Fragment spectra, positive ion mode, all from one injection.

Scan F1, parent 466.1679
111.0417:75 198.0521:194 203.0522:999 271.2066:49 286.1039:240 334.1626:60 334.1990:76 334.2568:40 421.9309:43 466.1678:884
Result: Tentative composition C20H29NNaO10+. Confidence 0.68. It comes off at 3.4 min.
Assigned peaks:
- m/z 111.0417 C4H8NaO2+
- m/z 198.0521 C10H9NNaO2+
- m/z 203.0522 C6H12NaO6+
- m/z 286.1039 C14H17NNaO4+
- m/z 334.1626 C16H25NNaO5+
- m/z 334.1990 C17H29NNaO4+
- m/z 466.1678 C20H29NNaO10+ (precursor)

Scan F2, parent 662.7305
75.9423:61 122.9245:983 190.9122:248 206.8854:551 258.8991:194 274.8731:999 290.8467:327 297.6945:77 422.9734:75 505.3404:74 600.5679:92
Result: Likely inorganic or metal-containing ion. Confidence 0.80. It comes off at 1.8 min.

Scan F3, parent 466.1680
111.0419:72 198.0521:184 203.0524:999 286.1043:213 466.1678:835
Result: Tentative composition C20H29NNaO10+. Confidence 0.68. It comes off at 3.4 min.
Assigned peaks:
- m/z 111.0419 C4H8NaO2+
- m/z 198.0521 C10H9NNaO2+
- m/z 203.0524 C6H12NaO6+
- m/z 286.1043 C14H17NNaO4+
- m/z 466.1678 C20H29NNaO10+ (precursor)

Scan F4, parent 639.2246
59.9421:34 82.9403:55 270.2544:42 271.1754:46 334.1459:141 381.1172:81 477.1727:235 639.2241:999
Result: C28H40NaO15+; most likely C28H40O15 as [M+Na]+. No structure assigned. This scan alone may not settle the call. Confidence 0.92. It comes off at 3.6 min.
Possible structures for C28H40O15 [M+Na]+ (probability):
- 13% COc1cc(CC(O)CO)cc(OC)c1OC(CO)C(O)c1cc(OC)c(OC2OC(CO)C(O)C(O)C2O)c(OC)c1 (in silico)
- 87% something else
Assigned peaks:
- m/z 477.1727 C22H30NaO10+
- m/z 639.2241 C28H40NaO15+ (precursor)

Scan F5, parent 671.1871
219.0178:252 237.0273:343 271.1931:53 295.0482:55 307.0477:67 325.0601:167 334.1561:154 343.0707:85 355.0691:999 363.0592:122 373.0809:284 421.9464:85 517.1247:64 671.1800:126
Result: Likely siloxane background ion. Confidence 0.95. It comes off at 2.9 min.

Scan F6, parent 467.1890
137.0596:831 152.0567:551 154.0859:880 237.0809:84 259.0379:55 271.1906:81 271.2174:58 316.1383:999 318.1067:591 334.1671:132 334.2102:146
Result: C21H32NaO10+; most likely C21H32O10 as [M+Na]+. No structure assigned. This scan alone may not settle the call. Confidence 0.86. It comes off at 1.9 min.
Assigned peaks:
- m/z 137.0596 C8H9O2+
- m/z 271.1906 C15H27O4+
- m/z 318.1067 C15H19NaO6+•

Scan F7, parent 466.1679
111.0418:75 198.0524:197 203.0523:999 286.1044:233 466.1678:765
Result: Tentative composition C20H29NNaO10+. Confidence 0.68. It comes off at 3.3 min.
Assigned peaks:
- m/z 111.0418 C4H8NaO2+
- m/z 198.0524 C10H9NNaO2+
- m/z 203.0523 C6H12NaO6+
- m/z 286.1044 C14H17NNaO4+
- m/z 466.1678 C20H29NNaO10+ (precursor)

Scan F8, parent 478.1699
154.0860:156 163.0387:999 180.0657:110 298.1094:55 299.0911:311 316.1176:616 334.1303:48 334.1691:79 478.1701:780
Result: C23H28NO10+; most likely C23H27NO10 as [M+H]+. No structure assigned. Likely class: Organooxygen compounds. Confidence 0.84. It comes off at 3.6 min.
Possible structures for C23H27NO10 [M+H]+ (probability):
- 8% O=C(C=Cc1ccc(O)c(O)c1)NCCc1ccc(OC2OC(CO)C(O)C(O)C2O)c(O)c1 (in silico)
- 4% O=C(C=Cc1ccc(O)c(OC2OC(CO)C(O)C(O)C2O)c1)NCCc1ccc(O)c(O)c1 (in silico)
- 88% something else
Assigned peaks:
- m/z 154.0860 C8H12NO2+
- m/z 163.0387 C9H7O3+
- m/z 180.0657 C9H10NO3+
- m/z 299.0911 C17H15O5+
- m/z 316.1176 C17H18NO5+
- m/z 334.1303 C17H20NO6+
- m/z 478.1701 C23H28NO10+ (precursor)

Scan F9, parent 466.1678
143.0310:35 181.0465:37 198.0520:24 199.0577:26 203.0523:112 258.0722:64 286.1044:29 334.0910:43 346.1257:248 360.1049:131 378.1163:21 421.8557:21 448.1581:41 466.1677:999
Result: Tentative composition C20H29NNaO10+. Confidence 0.51. It comes off at 3.3 min.
Assigned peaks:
- m/z 143.0310 C4H8NaO4+
- m/z 181.0465 C7H10NaO4+
- m/z 198.0520 C10H9NNaO2+
- m/z 199.0577 C7H12NaO5+
- m/z 203.0523 C6H12NaO6+
- m/z 286.1044 C14H17NNaO4+
- m/z 334.0910 C14H17NNaO7+
- m/z 346.1257 C16H21NNaO6+
- m/z 360.1049 C16H19NNaO7+
- m/z 378.1163 C16H21NNaO8+
- m/z 448.1581 C20H27NNaO9+
- m/z 466.1677 C20H29NNaO10+ (precursor)

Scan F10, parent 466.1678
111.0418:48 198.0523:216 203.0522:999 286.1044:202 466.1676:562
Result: Tentative composition C20H29NNaO10+. Confidence 0.68. It comes off at 3.6 min.
Assigned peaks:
- m/z 111.0418 C4H8NaO2+
- m/z 198.0523 C10H9NNaO2+
- m/z 203.0522 C6H12NaO6+
- m/z 286.1044 C14H17NNaO4+
- m/z 466.1676 C20H29NNaO10+ (precursor)

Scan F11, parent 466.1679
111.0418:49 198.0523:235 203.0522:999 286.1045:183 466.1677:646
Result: Tentative composition C20H29NNaO10+. Confidence 0.68. It comes off at 3.6 min.
Assigned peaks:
- m/z 111.0418 C4H8NaO2+
- m/z 198.0523 C10H9NNaO2+
- m/z 203.0522 C6H12NaO6+
- m/z 286.1045 C14H17NNaO4+
- m/z 466.1677 C20H29NNaO10+ (precursor)

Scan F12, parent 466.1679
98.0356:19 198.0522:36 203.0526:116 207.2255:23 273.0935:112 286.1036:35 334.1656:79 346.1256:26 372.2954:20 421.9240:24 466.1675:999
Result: Tentative formulas, best first: C26H28NO5S+ 0.78. Top candidate: [M+H]+ of C26H27NO5S. Under C26H28NO5S+: assigned ions: 346.1256 C22H20NOS+, 334.1656 C18H24NO5+, 273.0935 C16H17O2S+, 203.0526 C12H11OS+. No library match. It comes off at 3.5 min.

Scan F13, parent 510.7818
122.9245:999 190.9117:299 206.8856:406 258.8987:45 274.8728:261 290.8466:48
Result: Likely inorganic or metal-containing ion. Confidence 0.80. It comes off at 1.8 min.

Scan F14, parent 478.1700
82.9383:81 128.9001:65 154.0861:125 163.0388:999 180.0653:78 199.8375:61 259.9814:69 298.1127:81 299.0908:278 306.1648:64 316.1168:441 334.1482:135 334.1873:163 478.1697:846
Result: C23H28NO10+; most likely C23H27NO10 as [M+H]+. No structure assigned. Likely class: Organooxygen compounds. Confidence 0.83. It comes off at 3.6 min.
Possible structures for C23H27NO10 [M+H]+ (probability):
- 8% O=C(C=Cc1ccc(O)c(O)c1)NCCc1ccc(OC2OC(CO)C(O)C(O)C2O)c(O)c1 (in silico)
- 4% O=C(C=Cc1ccc(O)c(OC2OC(CO)C(O)C(O)C2O)c1)NCCc1ccc(O)c(O)c1 (in silico)
- 88% something else
Assigned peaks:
- m/z 154.0861 C8H12NO2+
- m/z 163.0388 C9H7O3+
- m/z 180.0653 C9H10NO3+
- m/z 298.1127 C10H20NO9+
- m/z 299.0908 C17H15O5+
- m/z 316.1168 C17H18NO5+
- m/z 478.1697 C23H28NO10+ (precursor)

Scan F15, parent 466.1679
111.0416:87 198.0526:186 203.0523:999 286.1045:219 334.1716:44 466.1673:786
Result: Tentative composition C20H29NNaO10+. Confidence 0.68. It comes off at 3.3 min.
Assigned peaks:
- m/z 111.0416 C4H8NaO2+
- m/z 198.0526 C10H9NNaO2+
- m/z 203.0523 C6H12NaO6+
- m/z 286.1045 C14H17NNaO4+
- m/z 466.1673 C20H29NNaO10+ (precursor)

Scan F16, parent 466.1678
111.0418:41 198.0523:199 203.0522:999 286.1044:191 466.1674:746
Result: Tentative composition C20H29NNaO10+. Confidence 0.68. It comes off at 3.6 min.
Assigned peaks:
- m/z 111.0418 C4H8NaO2+
- m/z 198.0523 C10H9NNaO2+
- m/z 203.0522 C6H12NaO6+
- m/z 286.1044 C14H17NNaO4+
- m/z 466.1674 C20H29NNaO10+ (precursor)

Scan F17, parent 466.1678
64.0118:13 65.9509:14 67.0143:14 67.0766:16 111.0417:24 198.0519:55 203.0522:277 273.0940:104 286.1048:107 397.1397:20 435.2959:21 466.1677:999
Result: Tentative composition C20H29NNaO10+. Confidence 0.68. It comes off at 3.6 min.
Assigned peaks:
- m/z 111.0417 C4H8NaO2+
- m/z 198.0519 C10H9NNaO2+
- m/z 203.0522 C6H12NaO6+
- m/z 273.0940 C10H18NaO7+
- m/z 286.1048 C14H17NNaO4+
- m/z 466.1677 C20H29NNaO10+ (precursor)

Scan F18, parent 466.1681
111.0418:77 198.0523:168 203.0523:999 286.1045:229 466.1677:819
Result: Tentative composition C20H29NNaO10+. Confidence 0.68. It comes off at 3.4 min.
Assigned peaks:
- m/z 111.0418 C4H8NaO2+
- m/z 198.0523 C10H9NNaO2+
- m/z 203.0523 C6H12NaO6+
- m/z 286.1045 C14H17NNaO4+
- m/z 466.1677 C20H29NNaO10+ (precursor)

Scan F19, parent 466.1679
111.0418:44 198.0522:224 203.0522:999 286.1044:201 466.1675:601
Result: Tentative composition C20H29NNaO10+. Confidence 0.68. It comes off at 3.6 min.
Assigned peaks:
- m/z 111.0418 C4H8NaO2+
- m/z 198.0522 C10H9NNaO2+
- m/z 203.0522 C6H12NaO6+
- m/z 286.1044 C14H17NNaO4+
- m/z 466.1675 C20H29NNaO10+ (precursor)

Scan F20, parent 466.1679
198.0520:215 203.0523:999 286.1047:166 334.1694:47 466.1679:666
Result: Tentative composition C20H29NNaO10+. Confidence 0.68. It comes off at 3.6 min.
Assigned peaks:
- m/z 198.0520 C10H9NNaO2+
- m/z 203.0523 C6H12NaO6+
- m/z 286.1047 C14H17NNaO4+
- m/z 466.1679 C20H29NNaO10+ (precursor)

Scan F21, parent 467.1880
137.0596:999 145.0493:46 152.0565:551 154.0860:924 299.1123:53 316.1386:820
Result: Tentative composition C21H32NaO10+. This scan alone may not settle the call. It comes off at 1.9 min.

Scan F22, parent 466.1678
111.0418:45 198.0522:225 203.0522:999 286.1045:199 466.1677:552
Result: Tentative composition C20H29NNaO10+. Confidence 0.68. It comes off at 3.6 min.
Assigned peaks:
- m/z 111.0418 C4H8NaO2+
- m/z 198.0522 C10H9NNaO2+
- m/z 203.0522 C6H12NaO6+
- m/z 286.1045 C14H17NNaO4+
- m/z 466.1677 C20H29NNaO10+ (precursor)

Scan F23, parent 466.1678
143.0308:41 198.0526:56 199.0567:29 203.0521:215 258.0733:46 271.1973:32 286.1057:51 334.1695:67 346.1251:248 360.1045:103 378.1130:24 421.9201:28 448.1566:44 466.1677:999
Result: Tentative composition C20H29NNaO10+. Confidence 0.51. It comes off at 3.3 min.
Assigned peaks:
- m/z 143.0308 C4H8NaO4+
- m/z 198.0526 C10H9NNaO2+
- m/z 203.0521 C6H12NaO6+
- m/z 258.0733 C12H13NNaO4+
- m/z 286.1057 C14H17NNaO4+
- m/z 346.1251 C16H21NNaO6+
- m/z 360.1045 C16H19NNaO7+
- m/z 448.1566 C20H27NNaO9+
- m/z 466.1677 C20H29NNaO10+ (precursor)

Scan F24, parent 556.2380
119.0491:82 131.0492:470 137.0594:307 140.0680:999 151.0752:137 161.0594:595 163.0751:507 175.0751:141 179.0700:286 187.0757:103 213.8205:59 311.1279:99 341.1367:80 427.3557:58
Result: Ion formula C26H38NO12+; adduct and structure open. Confidence 1.00. It comes off at 3.6 min.
Assigned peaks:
- m/z 119.0491 C8H7O+
- m/z 131.0492 C9H7O+
- m/z 137.0594 C8H9O2+
- m/z 151.0752 C9H11O2+
- m/z 161.0594 C10H9O2+
- m/z 163.0751 C10H11O2+
- m/z 175.0751 C11H11O2+
- m/z 179.0700 C10H11O3+
- m/z 187.0757 C12H11O2+

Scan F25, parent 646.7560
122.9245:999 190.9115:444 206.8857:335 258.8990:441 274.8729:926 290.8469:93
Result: Likely inorganic or metal-containing ion. Confidence 0.80. It comes off at 1.8 min.

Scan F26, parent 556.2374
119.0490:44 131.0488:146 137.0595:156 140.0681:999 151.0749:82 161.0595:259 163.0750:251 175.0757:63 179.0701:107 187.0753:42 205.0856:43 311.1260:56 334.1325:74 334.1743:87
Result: Ion formula C26H38NO12+; adduct and structure open. Much of the strong signal is not assigned to this ion. It comes off at 3.6 min.

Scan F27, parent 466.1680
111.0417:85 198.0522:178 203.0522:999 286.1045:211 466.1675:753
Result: Tentative composition C20H29NNaO10+. Confidence 0.68. It comes off at 3.3 min.
Assigned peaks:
- m/z 111.0417 C4H8NaO2+
- m/z 198.0522 C10H9NNaO2+
- m/z 203.0522 C6H12NaO6+
- m/z 286.1045 C14H17NNaO4+
- m/z 466.1675 C20H29NNaO10+ (precursor)

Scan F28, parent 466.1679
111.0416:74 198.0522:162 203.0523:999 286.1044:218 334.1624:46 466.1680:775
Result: Tentative composition C20H29NNaO10+. Confidence 0.68. It comes off at 3.3 min.
Assigned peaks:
- m/z 111.0416 C4H8NaO2+
- m/z 198.0522 C10H9NNaO2+
- m/z 203.0523 C6H12NaO6+
- m/z 286.1044 C14H17NNaO4+
- m/z 334.1624 C16H25NNaO5+
- m/z 466.1680 C20H29NNaO10+ (precursor)

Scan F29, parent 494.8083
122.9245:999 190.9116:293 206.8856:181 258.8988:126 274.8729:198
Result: Likely inorganic or metal-containing ion. Confidence 0.80. It comes off at 1.8 min.

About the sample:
Organism: Actaea racemosa
MS platform: Orbitrap Fusion
Sample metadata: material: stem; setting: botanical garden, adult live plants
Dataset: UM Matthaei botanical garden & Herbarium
